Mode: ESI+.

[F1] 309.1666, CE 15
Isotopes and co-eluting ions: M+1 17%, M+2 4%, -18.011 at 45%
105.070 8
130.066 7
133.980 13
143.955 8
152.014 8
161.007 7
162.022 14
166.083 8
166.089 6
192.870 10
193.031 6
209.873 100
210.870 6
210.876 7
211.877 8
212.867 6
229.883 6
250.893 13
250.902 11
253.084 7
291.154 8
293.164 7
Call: Small ions: 130.066 C9H8N+, 105.070 C8H9+. Elutes at 272 s.

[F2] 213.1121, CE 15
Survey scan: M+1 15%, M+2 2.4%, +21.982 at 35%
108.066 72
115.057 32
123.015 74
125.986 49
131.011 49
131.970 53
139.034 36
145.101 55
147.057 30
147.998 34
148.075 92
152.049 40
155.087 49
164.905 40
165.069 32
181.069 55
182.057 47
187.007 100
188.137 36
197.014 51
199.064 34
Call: Ion formula probably C11H17O4+. This scan alone may not settle the call. Some main peaks are unassigned, so the spectrum may be mixed. Elutes at 176 s.

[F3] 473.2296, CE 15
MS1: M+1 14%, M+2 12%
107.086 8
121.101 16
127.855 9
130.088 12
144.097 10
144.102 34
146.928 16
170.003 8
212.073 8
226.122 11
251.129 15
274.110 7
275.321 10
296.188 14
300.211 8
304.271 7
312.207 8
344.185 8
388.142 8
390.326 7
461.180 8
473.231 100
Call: Precursor loses C5H7NO3 to 344.185. Small ions: 121.101 C9H13+, 107.086 C8H11+. Elutes at 338 s.

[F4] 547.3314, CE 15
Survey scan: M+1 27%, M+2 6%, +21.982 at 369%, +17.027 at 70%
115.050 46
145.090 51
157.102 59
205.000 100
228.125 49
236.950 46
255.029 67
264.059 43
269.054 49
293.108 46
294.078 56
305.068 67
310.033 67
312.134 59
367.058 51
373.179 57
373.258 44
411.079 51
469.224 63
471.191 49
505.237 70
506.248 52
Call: Ion formula probably C24H51O13+. This scan alone may not settle the call. Some main peaks are unassigned, so the spectrum may be mixed. Elutes at 168 s.

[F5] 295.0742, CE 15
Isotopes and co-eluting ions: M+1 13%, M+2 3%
103.055 23 C8H7+
104.059 5
118.066 1
120.081 100 C8H10N+
121.084 12
122.059 1
128.064 1
129.069 2
130.050 3
130.067 1
131.050 4 C9H7O+
140.013 2
166.034 1
166.086 5 C9H12NO2+
182.072 1
184.077 2
186.092 14 C12H12NO+
187.092 3
232.097 12 C13H14NO3+ (loss of HNOS)
252.166 1
278.099 1
290.202 2
Call: [M+H-H2O]+ of C13H16N2O5S; best candidate, uncertain: Acetaminophen mercapturate, CC(=O)Nc1ccc(O)c(SCC(NC(C)=O)C(=O)O)c1. Another ion of the same compound would help confirm this. Elutes at 126 s.

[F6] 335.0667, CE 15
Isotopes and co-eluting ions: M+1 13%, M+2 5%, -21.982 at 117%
120.081 18 C8H10N+
128.033 1
147.045 1
152.033 8 C7H6NO3+
161.072 4 C9H9N2O+
163.040 3
173.063 2
204.009 31 C8H7NNaO2S+
205.013 5
206.024 13 C8H9NNaO2S+
207.030 3
247.051 17 C10H12N2NaO2S+ (loss of C3H4O3)
248.035 70 C10H11NNaO3S+ (loss of C3H5NO2)
249.038 9
250.029 2
250.038 2
275.046 1
276.033 2
293.056 29 C11H14N2NaO4S+ (loss of C2H2O)
294.057 3
295.052 3
335.066 100 C13H16N2NaO5S+ (precursor)
Call: Tentatively Acetaminophen mercapturate, CC(=O)Nc1ccc(O)c(SCC(NC(C)=O)C(=O)O)c1 or a related isomer (C13H16N2O5S, [M+Na]+). Elutes at 121 s.
Possible structures for C13H16N2O5S [M+Na]+ (probability): Acetaminophen mercapturate, CC(=O)Nc1ccc(O)c(SCC(NC(C)=O)C(=O)O)c1 (35%); CC(=O)N=C1C=CC(=O)CC1SCC(NC(C)=O)C(=O)O (in silico) (3%); something else (62%)

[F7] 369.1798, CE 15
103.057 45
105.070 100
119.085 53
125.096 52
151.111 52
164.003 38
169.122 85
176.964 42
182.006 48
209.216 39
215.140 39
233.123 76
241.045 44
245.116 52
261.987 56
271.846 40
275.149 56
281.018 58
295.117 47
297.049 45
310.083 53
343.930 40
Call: Ion formula probably C21H25N2O4+. Some main peaks are unassigned, so the spectrum may be mixed. The spectrum may be mixed. Elutes at 226 s.

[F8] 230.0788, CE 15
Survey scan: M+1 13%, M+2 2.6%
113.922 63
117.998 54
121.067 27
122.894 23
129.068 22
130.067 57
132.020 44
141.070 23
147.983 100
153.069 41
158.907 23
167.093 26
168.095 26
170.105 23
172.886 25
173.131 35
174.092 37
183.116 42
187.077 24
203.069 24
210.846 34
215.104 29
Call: Precursor loses HCN to 203.069. Elutes at 169 s.

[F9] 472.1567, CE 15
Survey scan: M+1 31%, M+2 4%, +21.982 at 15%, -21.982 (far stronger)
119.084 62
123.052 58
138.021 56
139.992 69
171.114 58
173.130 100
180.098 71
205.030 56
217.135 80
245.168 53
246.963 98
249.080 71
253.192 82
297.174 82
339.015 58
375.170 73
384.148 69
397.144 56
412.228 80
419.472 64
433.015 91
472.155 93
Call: The ion is C22H27NNaO9+. Another ion of the same compound would help confirm this. Elutes at 309 s.

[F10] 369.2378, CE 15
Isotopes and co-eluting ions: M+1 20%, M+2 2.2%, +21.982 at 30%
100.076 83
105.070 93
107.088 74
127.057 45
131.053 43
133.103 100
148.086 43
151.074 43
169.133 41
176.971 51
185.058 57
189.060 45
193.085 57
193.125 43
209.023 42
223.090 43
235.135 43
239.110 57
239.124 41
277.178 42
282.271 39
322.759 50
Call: Ion formula probably C19H33N2O5+. This scan alone may not settle the call. Some main peaks are unassigned, so the spectrum may be mixed. Elutes at 180 s.

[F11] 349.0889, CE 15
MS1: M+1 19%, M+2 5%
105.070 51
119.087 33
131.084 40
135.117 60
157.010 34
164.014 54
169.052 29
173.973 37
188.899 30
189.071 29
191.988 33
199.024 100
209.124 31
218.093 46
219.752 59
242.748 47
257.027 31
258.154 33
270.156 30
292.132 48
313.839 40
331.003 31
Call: Small ions: 135.117 C10H15+, 119.087 C9H11+, 105.070 C8H9+. Elutes at 218 s.

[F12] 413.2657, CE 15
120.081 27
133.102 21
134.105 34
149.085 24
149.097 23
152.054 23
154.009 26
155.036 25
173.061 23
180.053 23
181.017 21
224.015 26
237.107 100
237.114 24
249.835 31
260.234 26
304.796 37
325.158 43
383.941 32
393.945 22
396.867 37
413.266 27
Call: Small ions: 149.097 C10H13O+, 133.102 C10H13+, 120.081 C8H10N+. Commonly read as 120.081 (phenylalanine immonium), though other structures fit. The spectrum may be mixed. Elutes at 291 s.

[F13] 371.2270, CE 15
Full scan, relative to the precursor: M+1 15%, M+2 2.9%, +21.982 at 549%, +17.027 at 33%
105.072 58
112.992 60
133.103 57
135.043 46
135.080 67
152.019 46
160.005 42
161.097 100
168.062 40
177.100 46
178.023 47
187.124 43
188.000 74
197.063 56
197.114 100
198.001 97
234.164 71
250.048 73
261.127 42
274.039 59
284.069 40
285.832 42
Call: Ion formula probably C16H35O9+. Another ion of the same compound would help confirm this. Some main peaks are unassigned, so the spectrum may be mixed. Elutes at 135 s.

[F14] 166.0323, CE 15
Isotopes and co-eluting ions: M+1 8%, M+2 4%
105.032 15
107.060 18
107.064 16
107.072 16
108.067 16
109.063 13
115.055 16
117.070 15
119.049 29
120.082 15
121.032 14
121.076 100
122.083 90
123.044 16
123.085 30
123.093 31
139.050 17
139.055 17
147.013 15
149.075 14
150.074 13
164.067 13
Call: The ion is C8H8NOS+. Possibly formed in the source. Some main peaks are unassigned, so the spectrum may be mixed. Elutes at 127 s.

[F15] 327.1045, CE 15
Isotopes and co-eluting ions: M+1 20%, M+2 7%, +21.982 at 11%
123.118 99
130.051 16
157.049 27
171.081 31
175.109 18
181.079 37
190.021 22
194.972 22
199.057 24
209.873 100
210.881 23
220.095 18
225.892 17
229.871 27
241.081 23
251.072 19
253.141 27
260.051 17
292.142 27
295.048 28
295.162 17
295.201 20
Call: Small ions: 123.118 C9H15+. Elutes at 199 s.

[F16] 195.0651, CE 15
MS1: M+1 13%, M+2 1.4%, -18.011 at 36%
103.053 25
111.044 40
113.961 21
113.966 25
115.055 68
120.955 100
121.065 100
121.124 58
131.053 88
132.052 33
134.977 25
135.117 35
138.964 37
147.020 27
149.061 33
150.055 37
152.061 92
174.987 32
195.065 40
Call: Ion formula probably C10H11O4+. Some main peaks are unassigned, so the spectrum may be mixed. Elutes at 307 s.

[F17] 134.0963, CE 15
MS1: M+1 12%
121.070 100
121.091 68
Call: Ion formula probably C9H12N+. This scan alone may not settle the call. Some main peaks are unassigned, so the spectrum may be mixed. Elutes at 277 s.

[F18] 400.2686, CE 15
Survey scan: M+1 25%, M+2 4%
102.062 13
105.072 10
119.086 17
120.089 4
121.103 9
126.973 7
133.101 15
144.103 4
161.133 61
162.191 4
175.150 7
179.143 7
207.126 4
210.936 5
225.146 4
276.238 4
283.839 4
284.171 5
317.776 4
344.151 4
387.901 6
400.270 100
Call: Small ions: 161.133 C12H17+, 144.103 C7H14NO2+, 121.103 C9H13+, 119.086 C9H11+. Elutes at 363 s.

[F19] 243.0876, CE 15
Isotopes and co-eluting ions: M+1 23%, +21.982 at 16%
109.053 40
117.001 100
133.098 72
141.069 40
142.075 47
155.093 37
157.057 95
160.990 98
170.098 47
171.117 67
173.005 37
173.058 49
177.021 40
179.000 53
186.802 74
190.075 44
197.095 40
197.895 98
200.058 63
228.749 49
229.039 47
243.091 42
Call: The ion is C12H11N4O2+. This scan alone may not settle the call. Some main peaks are unassigned, so the spectrum may be mixed. Elutes at 236 s.

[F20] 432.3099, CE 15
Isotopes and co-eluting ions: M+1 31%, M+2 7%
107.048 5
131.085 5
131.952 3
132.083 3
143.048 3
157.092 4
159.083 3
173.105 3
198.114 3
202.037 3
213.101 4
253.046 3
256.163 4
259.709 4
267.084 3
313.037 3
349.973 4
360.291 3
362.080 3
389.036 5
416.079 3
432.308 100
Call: Ion formula probably C26H42NO4+. Elutes at 339 s.

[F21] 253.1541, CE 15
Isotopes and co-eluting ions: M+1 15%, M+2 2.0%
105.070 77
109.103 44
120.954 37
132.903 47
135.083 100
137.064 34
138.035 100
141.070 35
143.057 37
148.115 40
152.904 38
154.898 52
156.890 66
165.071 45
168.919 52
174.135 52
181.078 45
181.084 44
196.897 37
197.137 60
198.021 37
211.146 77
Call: Ion formula probably C13H21N2O3+. Another ion of the same compound would help confirm this. Some main peaks are unassigned, so the spectrum may be mixed. Elutes at 276 s.

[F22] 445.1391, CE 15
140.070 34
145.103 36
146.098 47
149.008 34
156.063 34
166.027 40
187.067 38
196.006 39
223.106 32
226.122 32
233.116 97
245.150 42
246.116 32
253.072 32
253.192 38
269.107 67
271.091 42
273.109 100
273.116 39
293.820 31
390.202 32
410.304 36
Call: Precursor loses C6H8O6 to 269.107. Small ions: 146.098 C10H12N+. Elutes at 269 s.

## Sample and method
Instrument: Waters SYNAPT G2-S
